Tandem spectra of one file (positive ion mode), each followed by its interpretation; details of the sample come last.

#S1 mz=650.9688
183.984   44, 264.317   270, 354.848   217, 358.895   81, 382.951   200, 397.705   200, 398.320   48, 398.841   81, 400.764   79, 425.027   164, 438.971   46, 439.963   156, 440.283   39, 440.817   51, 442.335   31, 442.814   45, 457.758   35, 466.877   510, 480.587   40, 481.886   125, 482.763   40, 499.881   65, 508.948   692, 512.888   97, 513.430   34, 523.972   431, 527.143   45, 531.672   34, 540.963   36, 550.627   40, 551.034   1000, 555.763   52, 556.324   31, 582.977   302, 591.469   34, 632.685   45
Likely inorganic or metal-containing ion. Retention 48.8 min.

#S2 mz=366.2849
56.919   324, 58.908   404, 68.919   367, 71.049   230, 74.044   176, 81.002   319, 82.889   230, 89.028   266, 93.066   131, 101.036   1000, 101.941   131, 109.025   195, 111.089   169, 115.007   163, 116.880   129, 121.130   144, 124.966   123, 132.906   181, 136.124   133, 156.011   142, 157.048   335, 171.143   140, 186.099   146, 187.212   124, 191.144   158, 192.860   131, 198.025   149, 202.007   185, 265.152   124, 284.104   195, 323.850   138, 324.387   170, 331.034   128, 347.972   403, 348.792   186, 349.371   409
No confident formula. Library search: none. Retention 48.8 min.

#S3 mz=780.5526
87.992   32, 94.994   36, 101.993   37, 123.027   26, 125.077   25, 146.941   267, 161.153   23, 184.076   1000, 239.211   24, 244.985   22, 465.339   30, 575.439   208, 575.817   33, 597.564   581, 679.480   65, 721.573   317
Best ion formula, uncertain: C42H80NNaO8P+. This ion alone may not settle the call. Retention 48.8 min.
Peak assignments: 184.076 C12H10NO+; 575.439 C30H65NaO6P+

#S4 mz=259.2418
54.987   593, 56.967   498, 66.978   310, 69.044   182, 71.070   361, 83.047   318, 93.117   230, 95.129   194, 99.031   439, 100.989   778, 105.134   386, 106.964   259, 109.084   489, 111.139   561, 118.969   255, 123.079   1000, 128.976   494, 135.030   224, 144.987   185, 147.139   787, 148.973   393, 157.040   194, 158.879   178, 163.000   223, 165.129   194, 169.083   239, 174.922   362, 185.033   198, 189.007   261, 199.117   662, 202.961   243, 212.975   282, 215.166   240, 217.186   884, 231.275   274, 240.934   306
No confident formula. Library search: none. Retention 48.8 min.

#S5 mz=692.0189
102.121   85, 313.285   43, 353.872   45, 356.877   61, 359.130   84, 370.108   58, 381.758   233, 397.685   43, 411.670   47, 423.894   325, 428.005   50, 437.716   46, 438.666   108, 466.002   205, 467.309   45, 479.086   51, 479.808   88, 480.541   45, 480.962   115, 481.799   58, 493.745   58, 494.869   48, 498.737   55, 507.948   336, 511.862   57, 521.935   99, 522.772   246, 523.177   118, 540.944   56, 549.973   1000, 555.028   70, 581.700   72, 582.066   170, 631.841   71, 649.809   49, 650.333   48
Likely inorganic or metal-containing ion. Retention 48.8 min.

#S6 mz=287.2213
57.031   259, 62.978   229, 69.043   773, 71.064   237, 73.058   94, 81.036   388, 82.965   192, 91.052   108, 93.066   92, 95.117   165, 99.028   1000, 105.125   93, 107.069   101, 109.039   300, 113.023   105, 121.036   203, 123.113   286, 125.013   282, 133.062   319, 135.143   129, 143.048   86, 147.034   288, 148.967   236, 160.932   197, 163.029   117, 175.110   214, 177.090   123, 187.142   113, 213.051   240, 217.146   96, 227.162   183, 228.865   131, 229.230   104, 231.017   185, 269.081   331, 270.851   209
No confident formula. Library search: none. Retention 48.8 min.

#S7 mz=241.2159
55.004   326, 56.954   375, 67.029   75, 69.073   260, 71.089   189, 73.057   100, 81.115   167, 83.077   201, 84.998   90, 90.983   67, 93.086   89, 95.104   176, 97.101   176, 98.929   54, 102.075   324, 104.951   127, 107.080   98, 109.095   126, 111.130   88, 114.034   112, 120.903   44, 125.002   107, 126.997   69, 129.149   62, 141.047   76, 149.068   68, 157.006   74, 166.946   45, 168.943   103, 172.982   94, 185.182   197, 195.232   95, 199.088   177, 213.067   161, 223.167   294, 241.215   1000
Best ion formula, uncertain: C15H29O2+. This scan alone may not settle the call. Some main peaks are unassigned, so the spectrum may be mixed. Retention 48.9 min.

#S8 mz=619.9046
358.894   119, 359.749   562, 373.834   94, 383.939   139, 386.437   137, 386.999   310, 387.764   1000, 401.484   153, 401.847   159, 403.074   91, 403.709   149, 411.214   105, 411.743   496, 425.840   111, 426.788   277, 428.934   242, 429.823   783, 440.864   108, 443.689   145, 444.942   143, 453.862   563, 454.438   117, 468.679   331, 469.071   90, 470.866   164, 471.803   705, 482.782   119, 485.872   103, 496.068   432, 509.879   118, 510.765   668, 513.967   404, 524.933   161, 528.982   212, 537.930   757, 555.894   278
Likely inorganic or metal-containing ion. Retention 48.8 min.

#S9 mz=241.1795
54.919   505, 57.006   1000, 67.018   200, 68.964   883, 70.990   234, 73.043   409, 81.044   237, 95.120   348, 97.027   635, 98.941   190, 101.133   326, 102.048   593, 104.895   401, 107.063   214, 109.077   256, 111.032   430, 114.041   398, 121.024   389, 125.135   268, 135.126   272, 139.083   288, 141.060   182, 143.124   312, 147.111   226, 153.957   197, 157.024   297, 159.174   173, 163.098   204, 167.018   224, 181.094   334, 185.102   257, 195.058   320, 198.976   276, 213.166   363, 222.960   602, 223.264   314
No confident formula. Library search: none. Retention 48.8 min.

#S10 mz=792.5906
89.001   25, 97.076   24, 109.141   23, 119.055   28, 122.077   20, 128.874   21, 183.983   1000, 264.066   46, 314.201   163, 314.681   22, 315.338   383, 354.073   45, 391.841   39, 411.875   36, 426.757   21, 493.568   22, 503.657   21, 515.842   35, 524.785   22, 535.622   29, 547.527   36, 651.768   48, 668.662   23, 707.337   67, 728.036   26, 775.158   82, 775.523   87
Best ion formula, uncertain: C46H83NO7P+. Some main peaks are unassigned, so the spectrum may be mixed. Retention 48.8 min.

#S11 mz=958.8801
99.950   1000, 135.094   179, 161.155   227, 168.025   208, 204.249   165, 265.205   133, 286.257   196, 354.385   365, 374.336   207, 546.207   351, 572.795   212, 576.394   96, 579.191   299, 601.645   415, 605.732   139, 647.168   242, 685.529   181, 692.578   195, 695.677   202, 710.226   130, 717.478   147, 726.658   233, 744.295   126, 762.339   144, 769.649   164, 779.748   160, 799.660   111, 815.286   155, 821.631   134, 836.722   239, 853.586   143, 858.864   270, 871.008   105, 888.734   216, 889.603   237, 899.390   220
Best ion formula, uncertain: C61H116NO6+. Some main peaks are unassigned, so the spectrum may be mixed. Retention 48.8 min.

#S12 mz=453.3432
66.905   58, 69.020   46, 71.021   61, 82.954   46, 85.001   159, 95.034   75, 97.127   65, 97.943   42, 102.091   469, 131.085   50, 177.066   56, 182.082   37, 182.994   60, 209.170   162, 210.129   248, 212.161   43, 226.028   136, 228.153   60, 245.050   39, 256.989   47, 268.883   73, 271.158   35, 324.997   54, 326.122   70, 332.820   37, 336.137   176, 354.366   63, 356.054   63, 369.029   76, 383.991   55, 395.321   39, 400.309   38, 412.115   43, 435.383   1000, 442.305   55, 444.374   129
No confident formula. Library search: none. Retention 48.7 min.

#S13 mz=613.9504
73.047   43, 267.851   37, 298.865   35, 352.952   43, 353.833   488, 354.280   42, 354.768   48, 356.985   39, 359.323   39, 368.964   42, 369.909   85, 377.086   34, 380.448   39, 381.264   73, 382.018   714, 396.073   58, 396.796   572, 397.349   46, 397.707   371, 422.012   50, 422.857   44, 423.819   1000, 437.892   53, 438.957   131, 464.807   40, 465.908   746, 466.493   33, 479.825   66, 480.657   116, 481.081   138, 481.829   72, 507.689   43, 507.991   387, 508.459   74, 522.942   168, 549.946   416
Likely inorganic or metal-containing ion. Retention 48.8 min.

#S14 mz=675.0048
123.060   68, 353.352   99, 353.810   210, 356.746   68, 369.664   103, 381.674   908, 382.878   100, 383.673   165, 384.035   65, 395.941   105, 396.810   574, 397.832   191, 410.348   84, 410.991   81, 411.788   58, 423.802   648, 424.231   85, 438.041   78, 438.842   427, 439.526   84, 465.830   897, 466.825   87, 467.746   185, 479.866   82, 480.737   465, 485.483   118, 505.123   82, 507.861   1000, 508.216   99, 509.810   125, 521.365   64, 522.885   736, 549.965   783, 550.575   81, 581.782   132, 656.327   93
Likely inorganic or metal-containing ion. Retention 48.7 min.

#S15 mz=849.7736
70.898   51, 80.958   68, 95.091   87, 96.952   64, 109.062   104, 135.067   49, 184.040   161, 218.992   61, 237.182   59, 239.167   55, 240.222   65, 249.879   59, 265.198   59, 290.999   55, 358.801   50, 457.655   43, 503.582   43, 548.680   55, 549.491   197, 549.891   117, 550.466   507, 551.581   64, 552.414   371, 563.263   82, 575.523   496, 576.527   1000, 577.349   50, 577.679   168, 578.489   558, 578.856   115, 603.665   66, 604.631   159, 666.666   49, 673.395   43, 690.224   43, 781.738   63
Best ion formula, uncertain: C53H102NO6+. The selected precursor is its M+1 isotope peak. Retention 48.8 min.

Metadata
Organism or sample type: Homo sapiens
Mass spectrometer: Orbitrap Eclipse
This injection: method: MS/MS in quadrupole linear ion trap; material: plasma (NIST SRM 1950 reference material)
Study: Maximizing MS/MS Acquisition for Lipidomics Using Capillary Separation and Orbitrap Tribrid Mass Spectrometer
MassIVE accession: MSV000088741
